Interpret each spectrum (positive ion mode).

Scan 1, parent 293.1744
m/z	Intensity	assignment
57.0706	41	C4H9+
71.0861	44	C5H11+
91.0547	18	C7H7+
93.0703	14	C7H9+
105.0338	54	C7H5O+
149.0232	9	C8H5O3+
174.0912	4
181.0494	100	C9H9O4+
182.0529	5
203.0938	8
293.1734	4	C17H25O4+ (precursor)
Result: Tentatively 4-O-(2-ethylhexyl) 1-O-methyl benzene-1,4-dicarboxylate, CCCCC(CC)COC(=O)c1ccc(C(=O)OC)cc1 or a related isomer (C17H24O4, [M+H]+). Likely class: Benzene and substituted derivatives. Retention 39.3 min.
Structure candidates for C17H24O4 [M+H]+, most likely first: 0.27 4-O-(2-ethylhexyl) 1-O-methyl benzene-1,4-dicarboxylate, CCCCC(CC)COC(=O)c1ccc(C(=O)OC)cc1; 0.18 1-O-methyl 4-O-octyl benzene-1,4-dicarboxylate, CCCCCCCCOC(=O)c1ccc(C(=O)OC)cc1; 0.55 something else

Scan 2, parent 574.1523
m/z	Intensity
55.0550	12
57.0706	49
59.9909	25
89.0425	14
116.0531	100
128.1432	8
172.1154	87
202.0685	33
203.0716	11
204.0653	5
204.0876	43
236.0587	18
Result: Candidate ion formulas, none certain: C31H28NO8S+, score 0.39. By mass alone: 128.1432 C8H18N+, 57.0706 C4H9+, 55.0550 C4H7+. Retention 40.9 min.

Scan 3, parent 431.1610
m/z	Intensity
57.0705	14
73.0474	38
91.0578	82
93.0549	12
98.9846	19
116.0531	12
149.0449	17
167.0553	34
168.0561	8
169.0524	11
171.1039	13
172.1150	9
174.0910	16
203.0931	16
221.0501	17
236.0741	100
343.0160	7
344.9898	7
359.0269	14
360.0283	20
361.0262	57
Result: Tentative composition C18H36KN2OS3+. This ion alone may not settle the call. Retention 42.6 min.

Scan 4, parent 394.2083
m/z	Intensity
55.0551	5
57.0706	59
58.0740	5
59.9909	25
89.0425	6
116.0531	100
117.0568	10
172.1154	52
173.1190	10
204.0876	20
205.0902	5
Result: C18H37N2OS3+; most likely C18H36N2OS3 as [M+H]+. No structure assigned. What was isolated is the M+1 isotope of that ion. Retention 42.7 min.

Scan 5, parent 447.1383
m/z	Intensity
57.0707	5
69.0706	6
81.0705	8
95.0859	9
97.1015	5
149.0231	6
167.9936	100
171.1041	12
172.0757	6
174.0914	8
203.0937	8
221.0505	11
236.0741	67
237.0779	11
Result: By mass alone: 97.1015 C7H13+, 95.0859 C7H11+, 81.0705 C6H9+, 69.0706 C5H9+. Retention 44.2 min.

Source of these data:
Source given for the study: environmental samples
Method: carbonyl derivatization
Data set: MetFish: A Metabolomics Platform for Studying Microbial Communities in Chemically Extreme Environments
